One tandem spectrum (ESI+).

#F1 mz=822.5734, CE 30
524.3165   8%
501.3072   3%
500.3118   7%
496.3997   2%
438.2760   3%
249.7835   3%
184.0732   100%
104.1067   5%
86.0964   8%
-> Fragments with one fitting formula: 104.1067 C5H14NO+, 86.0964 C5H12N+. No confident formula. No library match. It comes off at 422 s.

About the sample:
Sample origin: Caenorhabditis elegans
Mass spectrometer: Thermo Orbitrap ID-X Tribrid
Material: whole worms (day 1 adults)
Time: day 1 adult
Medium: NGM plates with OP50, 51 mM NaCl
Method: positive mode lipidomics, C18
Genotype: wild type
Sample: sample source: C.Elegans tissue
Title: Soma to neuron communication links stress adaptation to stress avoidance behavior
